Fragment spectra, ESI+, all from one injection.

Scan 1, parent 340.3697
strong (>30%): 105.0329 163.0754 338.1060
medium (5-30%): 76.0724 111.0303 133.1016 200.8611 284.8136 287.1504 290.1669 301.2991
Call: Best ion formula, uncertain: C21H46N3+. Retention 8.7 min.

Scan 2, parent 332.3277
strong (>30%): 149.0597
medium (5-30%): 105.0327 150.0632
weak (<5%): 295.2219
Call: Best ion formula, uncertain: C23H42N+. A better scan would help confirm this. Much of the strong signal is not assigned to this ion. Retention 5.3 min.

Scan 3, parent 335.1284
strong (>30%): 230.0701
medium (5-30%): 105.0331 [C7H5O+] 149.0591 [C9H9O2+] 160.9897 197.0108 232.0656 267.0537
weak (<5%): 215.0236 249.0440
Call: Best ion formula, uncertain: C19H20NaO4+. Another ion of the same compound would help confirm this. Estimated probability 0.58. Retention 3.2 min.

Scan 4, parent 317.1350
strong (>30%): 149.0600 [C9H9O2+]
medium (5-30%): 105.0328 [C7H5O+] 122.0400 150.0626 167.0730 182.0575 183.0670 194.0565 197.0807 [C10H13O4+] 205.0466 [C11H9O4+] 209.0823 227.0891 [C11H15O5+ (loss of C7H6)] 251.0890 [C13H15O5+ (loss of C5H6)] 263.0882 [C14H15O5+ (loss of C4H6)] 281.1031
weak (<5%): 149.0982 157.0379 179.0363 185.0801 [C9H13O4+] 187.0953 [C9H15O4+] 221.0731 235.0922
Call: Ion C18H21O5+, likely [M+H]+ of C18H20O5; structure open. A better scan would help confirm this. Estimated probability 0.77. Retention 2.3 min.

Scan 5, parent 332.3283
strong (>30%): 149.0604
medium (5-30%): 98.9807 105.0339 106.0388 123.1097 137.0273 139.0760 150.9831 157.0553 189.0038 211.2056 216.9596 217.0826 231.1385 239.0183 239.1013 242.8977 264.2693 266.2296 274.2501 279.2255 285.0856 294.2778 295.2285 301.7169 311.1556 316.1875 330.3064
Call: Best ion formula, uncertain: C23H42N+. A better scan would help confirm this. Much of the strong signal is not assigned to this ion. Retention 4.9 min.

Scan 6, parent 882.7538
strong (>30%): 145.1227 [C8H17O2+] 289.2377 [C16H33O4+] 290.2439 361.2962
medium (5-30%): 109.0719 139.8651 146.1269 164.9358 165.1402 217.1797 [C12H25O3+] 218.1865 219.1824 362.2989 379.2809 [C23H39O4+] 429.0325 433.3467 505.4114 506.4126 [C31H56NO4+] 577.4713 629.4866 650.5315 [C39H72NO6+] 658.5117 697.9843 865.7039 866.6982 878.7281 879.5882 879.7296
Call: Best ion formula, uncertain: C56H100NO6+. Estimated probability 0.82. Retention 9.3 min.

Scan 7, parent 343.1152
strong (>30%): 105.0340 [C7H5O+] 163.0745 [C10H11O2+] 164.0801 181.0491 [C9H9O4+]
medium (5-30%): 103.0565 105.0685 [C8H9+] 106.0428 110.0332 110.9800 127.1260 133.0640 [C9H9O+] 137.0578 [C8H9O2+] 137.0948 [C9H13O+] 147.0513 147.0779 [C10H11O+] 151.1102 162.9069 172.0740 199.0578 [C9H11O5+] 199.1276 205.9909 216.9830 261.0996 266.9892 303.0376 327.0982 327.1414 332.2134
Call: Best ion formula, uncertain: C19H19O6+. A better scan would help confirm this. Estimated probability 0.77. Retention 2.7 min.

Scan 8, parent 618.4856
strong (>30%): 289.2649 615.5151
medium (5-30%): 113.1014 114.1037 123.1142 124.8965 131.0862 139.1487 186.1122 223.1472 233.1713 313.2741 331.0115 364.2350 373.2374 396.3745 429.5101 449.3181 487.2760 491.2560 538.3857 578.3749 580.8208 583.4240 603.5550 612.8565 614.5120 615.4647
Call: Best ion formula, uncertain: C36H69KNO4+. Another ion of the same compound would help confirm this. Retention 8.0 min.

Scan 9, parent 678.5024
strong (>30%): 337.1059 365.1339
medium (5-30%): 133.0871 149.0973 291.2309 [C19H31O2+] 309.1947 338.1087 339.1104 366.1393 371.1621 379.1502 661.4539 662.4558
weak (<5%): 380.1576 491.5819 541.2866 663.4622
Call: Best ion formula, uncertain: C36H73NO8P+. A better scan would help confirm this. Estimated probability 0.82. Retention 6.4 min.

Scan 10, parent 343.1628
strong (>30%): 105.0332 [C7H5O+] 163.0752 [C10H11O2+] 240.2306
medium (5-30%): 101.9534 103.0556 106.0390 133.0271 [C8H5O2+] 150.0610 153.0717 164.0778 169.1006 [C13H13+] 174.1012 184.1291 187.1550 193.0652 [C14H9O+] 222.1088 [C12H16NO3+] 223.1352 227.1686 227.2166 241.2383 242.1143 [C15H16NO2+] 283.2521 300.1785 305.1871 307.1897 324.6898 329.1870 332.1517
Call: Ion C19H23N2O4+, likely [M+H]+ of C19H22N2O4; structure open. A better scan would help confirm this. Estimated probability 0.73. Retention 4.5 min.

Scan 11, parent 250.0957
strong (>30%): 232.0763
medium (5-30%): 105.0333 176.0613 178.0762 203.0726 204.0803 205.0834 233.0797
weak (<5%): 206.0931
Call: Reads as metal adduct ion. Estimated probability 0.75. Retention 7.3 min.

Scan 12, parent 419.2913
strong (>30%): 105.0332 [C7H5O+] 163.0750 [C10H11O2+] 164.0810
medium (5-30%): 77.9726 102.0699 106.0429 119.0863 [C9H11+] 133.1016 [C10H13+] 165.0815 166.0919 172.1445 190.8589 221.0849 221.1174 [C13H17O3+] 221.2357 225.1505 239.1506 248.8241 279.2046 [C16H27N2O2+] 280.1090 293.1381 308.1817 [C17H26NO4+] 333.1709 340.8246 357.1475 371.1699 376.2201 384.1362
Call: Best ion formula, uncertain: C24H39N2O4+. Estimated probability 0.69. Retention 6.5 min.

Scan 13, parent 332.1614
strong (>30%): 149.0589 [C9H9O2+]
medium (5-30%): 105.0338 [C7H5O+] 150.0648
weak (<5%): 137.0252 206.0768 219.0458
Call: Best ion formula, uncertain: C16H27ClNO4+. This spectrum alone may not be enough to confirm it. Estimated probability 0.57. Retention 0.9 min.
Chance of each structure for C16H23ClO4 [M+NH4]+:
O=C(OCCOCCOCCCCCCl)c1ccccc1 (in silico): 0.12
none of these: 0.88

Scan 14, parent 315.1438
strong (>30%): 105.0339 [C7H5O+] 149.0598 [C9H9O2+]
medium (5-30%): 106.0350 109.0262 [C6H5O2+] 111.0408 123.0436 [C7H7O2+] 127.0365 [C6H7O3+] 139.0339 149.0836 150.0616 171.0975 181.0853 [C10H13O3+] 194.0584 198.0141 209.0815 [C11H13O4+] 216.0995 221.0835 251.0937 254.0544 306.0564 313.1660
Call: Best ion formula, uncertain: C15H23O7+. Another ion of the same compound would help confirm this. Estimated probability 0.51. Retention 2.0 min.

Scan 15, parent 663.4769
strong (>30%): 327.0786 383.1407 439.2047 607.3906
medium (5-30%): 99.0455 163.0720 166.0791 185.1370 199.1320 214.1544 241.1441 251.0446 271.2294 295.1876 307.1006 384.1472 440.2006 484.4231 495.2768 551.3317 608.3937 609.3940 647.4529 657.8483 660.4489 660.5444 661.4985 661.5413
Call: Best ion formula, uncertain: C37H68NaO8+. This spectrum alone may not be enough to confirm it. Much of the strong signal is not assigned to this ion. Retention 8.9 min.

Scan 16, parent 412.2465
strong (>30%): 177.0910 [C11H13O2+]
medium (5-30%): 101.0607 [C5H9O2+] 105.0338 [C7H5O+] 178.0926 201.1129 [C10H17O4+] 273.1698 377.1955
weak (<5%): 119.0852 [C9H11+] 179.1017 378.1946
Call: Best ion formula, uncertain: C25H34NO4+. Estimated probability 0.53. Retention 5.2 min.

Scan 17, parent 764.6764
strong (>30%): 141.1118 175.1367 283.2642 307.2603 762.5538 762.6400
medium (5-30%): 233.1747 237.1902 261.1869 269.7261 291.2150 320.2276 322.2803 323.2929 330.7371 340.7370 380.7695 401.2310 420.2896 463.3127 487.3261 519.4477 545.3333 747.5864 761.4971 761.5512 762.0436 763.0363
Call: Best ion formula, uncertain: C47H90NO6+. Retention 9.6 min.

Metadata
Species: Homo sapiens
Acquired on: maXis
Material: skin swab
Project: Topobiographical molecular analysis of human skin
